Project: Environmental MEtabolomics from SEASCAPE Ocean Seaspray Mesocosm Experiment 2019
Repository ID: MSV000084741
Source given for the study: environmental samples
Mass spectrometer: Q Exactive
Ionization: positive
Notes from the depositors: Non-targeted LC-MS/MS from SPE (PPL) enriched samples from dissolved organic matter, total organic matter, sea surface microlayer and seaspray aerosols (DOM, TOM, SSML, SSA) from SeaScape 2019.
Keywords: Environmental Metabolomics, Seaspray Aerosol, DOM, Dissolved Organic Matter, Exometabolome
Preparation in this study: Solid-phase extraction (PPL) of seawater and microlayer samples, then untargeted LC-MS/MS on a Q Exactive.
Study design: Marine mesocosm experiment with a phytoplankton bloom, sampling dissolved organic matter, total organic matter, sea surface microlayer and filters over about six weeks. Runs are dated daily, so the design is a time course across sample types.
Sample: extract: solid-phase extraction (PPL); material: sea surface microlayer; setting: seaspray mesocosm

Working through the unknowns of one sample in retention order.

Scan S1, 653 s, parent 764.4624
83.0852 38
89.0594 152 C4H9O2+
133.0856 72 C6H13O3+
183.1013 101 C10H15O3+
201.1118 999 C10H17O4+
227.1272 43 C12H19O4+
245.1381 171 C12H21O5+
289.1642 58 C14H25O6+
Interpretation: Ion C34H70NO17+, likely [M+NH4]+ of C34H66O17; structure open. Estimated probability 0.83.
Candidates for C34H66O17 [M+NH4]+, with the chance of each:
- O=C(O)CCCCCCC(=O)OCCOCCOCCOCCOCCOCCOCCOCCOCCOCCOCCOCCOCCO (in silico) (15%)
- not listed (85%)

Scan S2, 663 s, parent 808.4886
83.0852 32
89.0593 120 C4H9O2+
133.0858 81 C6H13O3+
183.1013 87 C10H15O3+
201.1118 999 C10H17O4+
227.1271 48 C12H19O4+
245.1378 153 C12H21O5+
289.1647 56 C14H25O6+
Interpretation: Ion C36H74NO18+, likely [M+NH4]+ of C36H70O18; structure open. Estimated probability 0.89.
Candidates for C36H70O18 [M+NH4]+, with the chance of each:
- O=C(O)CCCCCCC(=O)OCCOCCOCCOCCOCCOCCOCCOCCOCCOCCOCCOCCOCCOCCO (in silico) (15%)
- O=C(CCCCCCC(=O)OCCOCCOCCOCCOCCOCCOCCO)OCCOCCOCCOCCOCCOCCOCCO (in silico) (5%)
- not listed (80%)

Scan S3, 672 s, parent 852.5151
83.0851 33
89.0593 129 C4H9O2+
133.0855 77 C6H13O3+
157.0851 31
183.1011 72 C10H15O3+
201.1116 999 C10H17O4+
227.1270 44 C12H19O4+
245.1378 165 C12H21O5+
289.1643 63 C14H25O6+
Interpretation: Ion C38H78NO19+, likely [M+NH4]+ of C38H74O19; structure open. Estimated probability 0.70.
Candidates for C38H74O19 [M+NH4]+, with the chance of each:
- O=C(O)CCCCCCC(=O)OCCOCCOCCOCCOCCOCCOCCOCCOCCOCCOCCOCCOCCOCCOCCO (in silico) (16%)
- not listed (84%)

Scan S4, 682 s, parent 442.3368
57.0333 63 C3H5O+
59.0488 999 C3H7O+
65.9177 64
117.0907 933 C6H13O2+
119.0232 54
135.0792 65 C9H11O+
137.0826 57
144.0434 58
175.1310 112
183.1019 95 C10H15O3+
189.9448 58
190.1082 68
226.1478 66
257.0759 64
299.6826 56
Interpretation: [M+NH4]+ of C21H44O8, probably PPG (7), CC(O)COC(C)COC(C)COC(C)COC(C)COC(C)COC(C)CO. Estimated probability 0.82.
Candidates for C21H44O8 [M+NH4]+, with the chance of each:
- PPG (7), CC(O)COC(C)COC(C)COC(C)COC(C)COC(C)COC(C)CO (82%)
- CC(O)COCC(C)OCC(C)OCC(C)OCC(C)OCC(C)OCC(C)O (3%)
- not listed (15%)

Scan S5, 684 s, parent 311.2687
83.0852 41 C6H11+
100.1117 831 C6H14N+
166.1586 61 C11H20N+ (C7H15NO2 lost)
212.1640 180 C12H22NO2+ (C6H13N lost)
293.2581 999 C18H33N2O+ (H2O lost)
311.2687 862 C18H35N2O2+ precursor
Interpretation: Tentatively 1,8-diazacycloicosane-9,20-dione, O=C1CCCCCCCCCCC(=O)NCCCCCCN1 (C18H34N2O2, [M+H]+). Estimated probability 0.52.
Candidates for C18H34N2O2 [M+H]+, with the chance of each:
- 1,8-diazacycloicosane-9,20-dione, O=C1CCCCCCCCCCC(=O)NCCCCCCN1 (52%)
- not listed (48%)

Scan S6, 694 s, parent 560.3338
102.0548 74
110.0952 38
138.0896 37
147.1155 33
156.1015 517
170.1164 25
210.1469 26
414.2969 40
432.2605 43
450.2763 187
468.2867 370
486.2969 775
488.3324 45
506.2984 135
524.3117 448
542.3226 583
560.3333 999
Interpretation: Losses from the precursor: H2O to 542.3226, 2 H2O to 524.3117. By mass alone: 156.1015 C8H14NO2+, 102.0548 C4H8NO2+.

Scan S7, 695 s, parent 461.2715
389.2124 120 C17H34NaO8+ (C4H8O lost)
389.2505 999 C18H38NaO7+ (C3H4O2 lost)
461.2651 494
Interpretation: Ion C21H42NaO9+, likely [M+Na]+ of C21H42O9; structure open. A better scan would help confirm this. Estimated probability 0.85.
Candidates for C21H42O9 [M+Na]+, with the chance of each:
- CC(O)COC(C)COC(C)COC(C)COC(C)COC(C)COC(C)C(=O)O (in silico) (8%)
- CC(O)COC(C)COC(C)COC(C)COC(C)COC(C)COCCC(=O)O (5%)
- CC(=O)COC(C)COC(CO)COC(C)COC(C)COC(C)COC(C)CO (in silico) (3%)
- not listed (84%)

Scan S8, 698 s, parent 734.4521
89.0594 134 C4H9O2+
97.1008 36
125.0957 49 C8H13O+
133.0856 69 C6H13O3+
197.1168 51 C11H17O3+
215.1273 999 C11H19O4+
216.1308 102
241.1430 44 C13H21O4+
259.1535 146 C13H23O5+
303.1796 55 C15H27O6+
Interpretation: Ion C33H68NO16+, likely [M+NH4]+ of C33H64O16; structure open. Estimated probability 0.86.

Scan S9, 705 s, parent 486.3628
57.0333 56 C3H5O+
58.9344 56
59.0489 999 C3H7O+
115.0745 76 C6H11O2+
117.0907 636 C6H13O2+
152.0114 50
170.9422 62
175.1332 102 C9H19O3+
222.2272 79
226.0718 54
302.9887 58
353.7933 54
418.8558 54
Interpretation: Best ion formula, uncertain: C23H52NO9+. Estimated probability 0.57.
Candidates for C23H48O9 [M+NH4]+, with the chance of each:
- CC(CO)OCC(C)OCC(C)OCC(C)OCC(C)OCC(C)OCC(C)OCCO (in silico) (11%)
- CC(O)COC(C)COC(C)COC(C)COC(C)COC(C)COC(C)COCCO (in silico) (3%)
- not listed (86%)

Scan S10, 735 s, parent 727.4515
67.0327 36
80.0560 35
89.9358 32
89.9590 44
94.8714 38
122.0262 40
125.9033 36
212.1637 73 C12H22NO2+
298.7773 42
396.4604 39
497.5875 39
530.5314 49
673.4130 85
691.4305 216 C41H59N2O7+ (2 H2O lost)
709.4404 506 C41H61N2O8+ (H2O lost)
727.4512 999 C41H63N2O9+ precursor
Interpretation: Ion C41H63N2O9+, likely [M+H]+ of C41H62N2O9; structure open. A better scan would help confirm this. Estimated probability 0.71.

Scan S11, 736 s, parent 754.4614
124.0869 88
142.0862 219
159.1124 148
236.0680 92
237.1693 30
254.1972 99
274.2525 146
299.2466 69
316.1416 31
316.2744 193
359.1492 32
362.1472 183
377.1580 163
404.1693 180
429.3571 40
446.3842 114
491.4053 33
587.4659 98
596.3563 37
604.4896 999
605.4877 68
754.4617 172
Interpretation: By mass alone: 159.1124 C7H15N2O2+, 142.0862 C7H12NO2+, 124.0869 C6H10N3+.

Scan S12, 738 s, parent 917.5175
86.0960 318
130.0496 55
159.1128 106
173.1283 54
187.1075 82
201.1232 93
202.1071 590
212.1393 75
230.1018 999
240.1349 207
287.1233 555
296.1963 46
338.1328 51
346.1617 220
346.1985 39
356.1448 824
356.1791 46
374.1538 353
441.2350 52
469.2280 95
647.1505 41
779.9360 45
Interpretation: By mass alone: 173.1283 C8H17N2O2+, 159.1128 C7H15N2O2+, 130.0496 C5H8NO3+, 86.0960 C5H12N+.

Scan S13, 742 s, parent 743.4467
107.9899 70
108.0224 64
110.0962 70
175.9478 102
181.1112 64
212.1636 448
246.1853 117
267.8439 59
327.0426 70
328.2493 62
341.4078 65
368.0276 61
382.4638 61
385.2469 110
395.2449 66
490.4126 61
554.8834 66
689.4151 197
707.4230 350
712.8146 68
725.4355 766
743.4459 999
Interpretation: Losses from the precursor: H2O to 725.4355, 3 H2O to 689.4151. Ranked ion formulas (unconfirmed): C41H63N2O10+ (score 0.68, explains 69%). If right, neutral C41H62N2O10, [M+H]+. If C41H63N2O10+: fragments: 725.4355 C41H61N2O9+, 707.4230 C41H59N2O8+, 689.4151 C41H57N2O7+, 385.2469 C23H33N2O3+, 246.1853 C16H24NO+, 212.1636 C12H22NO2+, 110.0962 C7H12N+.

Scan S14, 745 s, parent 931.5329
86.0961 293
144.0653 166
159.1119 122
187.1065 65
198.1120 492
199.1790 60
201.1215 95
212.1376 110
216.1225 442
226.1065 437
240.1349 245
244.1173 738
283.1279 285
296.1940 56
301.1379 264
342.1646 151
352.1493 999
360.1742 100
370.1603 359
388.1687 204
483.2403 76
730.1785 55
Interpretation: By mass alone: 144.0653 C6H10NO3+, 86.0961 C5H12N+.

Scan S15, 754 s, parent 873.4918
86.0961 300 C5H12N+
158.0809 260 C7H12NO3+
159.1126 80 C7H15N2O2+
173.1277 37
186.0758 269 C8H12NO4+
187.1071 46 C8H15N2O3+
199.1078 44 C9H15N2O3+
201.1231 55 C9H17N2O3+
212.1389 51 C10H18N3O2+
240.1336 61 C11H18N3O3+
243.0972 435 C10H15N2O5+
258.1438 39
268.1284 90 C12H18N3O4+
284.1237 40 C12H18N3O5+
286.1394 37
302.1343 283 C12H20N3O6+
312.1186 999
330.1289 421 C13H20N3O7+
397.2097 53
425.2029 99
Interpretation: Best ion formula, uncertain: C39H69N8O14+. Estimated probability 0.56.

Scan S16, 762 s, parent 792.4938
89.0593 110 C4H9O2+
121.1011 39
133.0857 52 C6H13O3+
139.1114 55 C9H15O+
211.1326 39
229.1430 999 C12H21O4+
255.1577 39
273.1698 139 C14H25O5+
317.1949 32
Interpretation: Ion C36H74NO17+, likely [M+NH4]+ of C36H70O17; structure open. Estimated probability 0.80.

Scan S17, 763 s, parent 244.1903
130.1587 57 C8H20N+ (C5H6O3 lost)
170.1172 49 C9H16NO2+ (C4H10O lost)
198.1848 705 C12H24NO+ (CH2O2 lost)
226.1797 999 C13H24NO2+ (H2O lost)
Interpretation: Tentatively 5-(dibutylamino)-5-oxopentanoic acid, CCCCN(CCCC)C(=O)CCCC(=O)O (C13H25NO3, [M+H]+). Class: Fatty Acyls. Estimated probability 0.52.
Candidates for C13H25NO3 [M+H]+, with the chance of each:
- 5-(dibutylamino)-5-oxopentanoic acid, CCCCN(CCCC)C(=O)CCCC(=O)O (52%)
- 5-[bis(2-methylpropyl)amino]-5-oxopentanoic acid, CC(C)CN(CC(C)C)C(=O)CCCC(=O)O (5%)
- not listed (43%)

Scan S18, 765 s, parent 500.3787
57.0333 80 C3H5O+
59.0489 999 C3H7O+
115.0747 77 C6H11O2+
117.0908 684 C6H13O2+
143.1068 31
175.1334 104 C9H19O3+
Interpretation: [M+NH4]+ of C24H50O9, probably PPG (8), CC(O)COC(C)COC(C)COC(C)COC(C)COC(C)COC(C)COC(C)CO. Class: Organooxygen compounds. Estimated probability 0.71.
Candidates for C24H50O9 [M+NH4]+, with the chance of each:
- PPG (8), CC(O)COC(C)COC(C)COC(C)COC(C)COC(C)COC(C)COC(C)CO (71%)
- CC(O)COC(C)COC(C)COC(C)COCC(C)OCC(C)OCC(C)OCC(C)O (6%)
- not listed (23%)

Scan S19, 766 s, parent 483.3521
50.9348 31
57.0331 57 C3H5O+
59.0489 999 C3H7O+
77.0589 40 C3H9O2+
81.0691 66 C6H9+
83.0208 36
95.0848 57 C7H11+
115.0743 56 C6H11O2+
117.0908 431 C6H13O2+
175.1314 53
186.1363 35
255.8982 33
269.1293 59
397.0247 39
399.0309 39
417.6864 36
422.3692 34
432.0154 33
437.2692 37
Interpretation: [M+H]+ of C24H50O9, probably PPG (8), CC(O)COC(C)COC(C)COC(C)COC(C)COC(C)COC(C)COC(C)CO. A better scan would help confirm this. Estimated probability 0.75.
Candidates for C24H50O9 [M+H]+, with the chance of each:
- PPG (8), CC(O)COC(C)COC(C)COC(C)COC(C)COC(C)COC(C)COC(C)CO (75%)
- CC(O)COC(C)COC(C)COC(C)COCC(C)OCC(C)OCC(C)OCC(C)O (3%)
- not listed (22%)

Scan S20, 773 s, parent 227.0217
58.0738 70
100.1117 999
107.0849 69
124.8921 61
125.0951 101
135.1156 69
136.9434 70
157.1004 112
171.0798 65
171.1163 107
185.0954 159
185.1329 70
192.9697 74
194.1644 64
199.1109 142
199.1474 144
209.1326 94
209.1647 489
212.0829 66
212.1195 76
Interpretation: No confident match or formula.

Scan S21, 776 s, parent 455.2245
52.9328 36
75.9409 36
97.1012 37 C7H13+
120.0464 43
125.0958 83 C8H13O+
189.1119 138 C9H17O4+
211.0937 848 C9H16NaO4+
245.1379 229 C12H21O5+
267.1196 674 C12H20NaO5+ (C9H16O4 lost)
311.8632 43
317.1889 38
334.7358 38
455.2250 999 C21H36NaO9+ precursor
Interpretation: Best ion formula, uncertain: C21H36NaO9+.

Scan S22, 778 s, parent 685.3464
74.0598 66 C3H8NO+
107.0491 57 C7H7O+
135.0802 999 C9H11O+
136.1625 31
147.0795 32
156.0653 90 C7H10NO3+
161.0960 81 C11H13O+
173.0959 135 C12H13O+
234.1119 37
246.1124 37
250.1073 34
267.1379 47 C18H19O2+
290.1378 154 C16H20NO4+
384.1797 345 C22H26NO5+
685.3470 31 C40H49N2O8+ precursor
Interpretation: Ion C40H49N2O8+, likely [M+H]+ of C40H48N2O8; structure open. Class: Benzene and substituted derivatives. Estimated probability 0.87.
Candidates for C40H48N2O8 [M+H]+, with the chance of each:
- CC(C)(c1ccc(O)cc1)c1ccc(OCC(O)CNC(=O)CCC(=O)NCC(O)COc2ccc(C(C)(C)c3ccc(O)cc3)cc2)cc1 (in silico) (22%)
- not listed (78%)
